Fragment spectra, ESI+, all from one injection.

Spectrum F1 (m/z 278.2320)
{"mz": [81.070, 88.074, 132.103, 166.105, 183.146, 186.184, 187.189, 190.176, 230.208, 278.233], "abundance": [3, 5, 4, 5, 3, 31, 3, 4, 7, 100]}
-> Ion formula probably C14H32NO4+. This scan alone may not settle the call. tR 2.8 min.

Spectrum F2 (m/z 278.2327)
{"mz": [86.060, 88.076, 116.073, 162.108, 186.185, 198.177, 230.211, 231.218, 250.146, 278.233], "abundance": [2, 4, 2, 4, 14, 2, 5, 2, 2, 100], "label": ["C4H8NO+ loss of C10H24O3", "C4H10NO+ loss of C10H22O3", "", "", "C11H24NO+ loss of C3H8O3", "", "C13H28NO2+ loss of CH4O2", "", "", "C14H32NO4+ precursor"]}
-> Ion formula probably C14H32NO4+. This scan alone may not settle the call. Confidence 0.79. tR 2.8 min.

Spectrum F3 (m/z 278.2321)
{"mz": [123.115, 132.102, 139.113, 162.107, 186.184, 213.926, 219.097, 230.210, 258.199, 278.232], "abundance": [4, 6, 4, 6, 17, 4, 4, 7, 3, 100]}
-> Ion formula probably C14H32NO4+. tR 2.8 min.

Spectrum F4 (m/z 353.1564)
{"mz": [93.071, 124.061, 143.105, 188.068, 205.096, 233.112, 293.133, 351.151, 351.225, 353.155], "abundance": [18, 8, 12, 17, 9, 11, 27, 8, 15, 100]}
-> Ion formula probably C16H26NaO7+. This scan alone may not settle the call. tR 2.9 min.

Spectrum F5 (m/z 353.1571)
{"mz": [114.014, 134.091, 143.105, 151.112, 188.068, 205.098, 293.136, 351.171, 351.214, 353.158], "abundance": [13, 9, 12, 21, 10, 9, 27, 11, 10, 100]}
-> Ion formula probably C16H26NaO7+. tR 2.9 min.

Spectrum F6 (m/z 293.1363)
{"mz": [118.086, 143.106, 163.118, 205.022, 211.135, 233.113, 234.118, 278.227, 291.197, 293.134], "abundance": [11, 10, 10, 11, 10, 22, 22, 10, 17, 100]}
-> Ion formula probably C14H22NaO5+. This scan alone may not settle the call. tR 2.9 min.

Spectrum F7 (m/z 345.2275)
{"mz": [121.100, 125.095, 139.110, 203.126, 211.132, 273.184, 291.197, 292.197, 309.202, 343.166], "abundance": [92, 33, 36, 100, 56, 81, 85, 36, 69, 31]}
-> Ion formula probably C18H33O6+. This scan alone may not settle the call. tR 2.9 min.

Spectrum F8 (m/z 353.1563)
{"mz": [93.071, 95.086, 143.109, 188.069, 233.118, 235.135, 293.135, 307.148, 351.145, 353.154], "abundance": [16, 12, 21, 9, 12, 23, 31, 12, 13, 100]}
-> Precursor loses C2H4O2 to 293.135. By mass alone: 95.086 C7H11+, 93.071 C7H9+. tR 2.9 min.

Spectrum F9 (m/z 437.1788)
{"mz": [151.123, 157.102, 175.110, 207.113, 208.116, 229.156, 235.136, 377.157, 379.174, 437.178], "abundance": [15, 9, 13, 49, 13, 12, 19, 58, 11, 100], "label": ["", "C12H13+", "C10H16NaO+", "", "", "C14H22NaO+", "", "C18H26NaO7+ loss of C2H4O2", "", "C20H30NaO9+ precursor"]}
-> Ion formula probably C20H30NaO9+. Confidence 0.59. tR 2.9 min.

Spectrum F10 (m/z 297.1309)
{"mz": [91.055, 95.085, 97.093, 189.117, 215.130, 235.129, 237.112, 257.260, 295.150, 297.131], "abundance": [3, 25, 2, 3, 5, 8, 10, 2, 26, 100], "label": ["", "C7H11+", "", "", "", "C12H20NaO3+ loss of CH2O3", "C13H17O4+ loss of H5NaO2", "", "", "C13H22NaO6+ precursor"]}
-> Ion formula probably C13H22NaO6+. Confidence 0.60. tR 3.0 min.
Ranked candidates for C13H22O6 [M+Na]+: 0.19 4,7-diacetyloxyheptyl acetate, CC(=O)OCCCC(CCCOC(C)=O)OC(C)=O | 0.04 [(2S,3S,4R)-3,4-diacetyloxy-2-methylhexyl] acetate, CCC(OC(C)=O)C(OC(C)=O)C(C)COC(C)=O | 0.77 none of these

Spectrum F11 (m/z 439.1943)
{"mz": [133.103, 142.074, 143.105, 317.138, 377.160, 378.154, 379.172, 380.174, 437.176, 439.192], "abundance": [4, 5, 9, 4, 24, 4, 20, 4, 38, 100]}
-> Ion formula probably C20H32NaO9+. This scan alone may not settle the call. tR 3.0 min.

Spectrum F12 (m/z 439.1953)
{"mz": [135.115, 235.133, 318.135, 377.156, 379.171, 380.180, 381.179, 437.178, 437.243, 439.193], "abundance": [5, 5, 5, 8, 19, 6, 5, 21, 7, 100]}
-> No confident match or formula. tR 3.0 min.

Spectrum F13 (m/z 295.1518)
{"mz": [95.085, 109.101, 153.128, 159.116, 213.152, 235.129, 236.136, 237.108, 293.139, 295.151], "abundance": [12, 4, 8, 3, 5, 30, 3, 8, 3, 100], "label": ["C7H11+", "C8H13+ loss of C6H11NaO5", "C10H17O+ loss of C4H7NaO4", "C12H15+ loss of C2H9NaO5", "", "C12H20NaO3+ loss of C2H4O2", "", "", "", "C14H24NaO5+ precursor"]}
-> Ion formula probably C14H24NaO5+. This scan alone may not settle the call. Confidence 0.81. tR 3.0 min.
Ranked candidates for C14H24O5 [M+Na]+: 0.10 CC(=O)OC1CC(C(C)(C)O)C(OC(C)=O)CC1C | 0.03 CCCCCC(CC(=CC(=O)OC)OC)OC(C)=O (in silico) | 0.87 none of these

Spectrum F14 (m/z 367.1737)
{"mz": [95.083, 107.085, 148.120, 165.127, 198.123, 247.128, 307.112, 307.151, 365.156, 367.172], "abundance": [10, 12, 7, 11, 7, 12, 10, 50, 8, 100], "label": ["", "C8H11+", "", "C11H17O+", "", "", "", "C15H24NaO5+ loss of C2H4O2", "", "C17H28NaO7+ precursor"]}
-> Ion formula probably C17H28NaO7+. This scan alone may not settle the call. Confidence 0.88. tR 3.0 min.

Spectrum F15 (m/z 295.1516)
{"mz": [95.086, 109.099, 135.115, 153.124, 213.149, 235.131, 236.132, 277.214, 293.174, 295.151], "abundance": [4, 2, 2, 12, 2, 30, 4, 2, 2, 100], "label": ["", "", "", "C8H18NaO+ loss of C6H6O4", "", "C12H20NaO3+ loss of C2H4O2", "", "", "", "C14H24NaO5+ precursor"]}
-> Ion formula probably C14H24NaO5+. This scan alone may not settle the call. Confidence 0.89. tR 3.0 min.
Ranked candidates for C14H24O5 [M+Na]+: 0.09 CC(=O)OC1CC(C(C)(C)O)C(OC(C)=O)CC1C | 0.04 CC(=O)OCC(C)(OC(C)=O)C1CCC(CO)CC1 (in silico) | 0.87 none of these

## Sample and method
Sample origin: Homo sapiens
Acquired on: maXis
This injection: extract: 90% ethanol-water; material: feces (swab extract)
Dataset: AMG Veg 500 09222016
Tags: fecal, American Gut, plant eaters
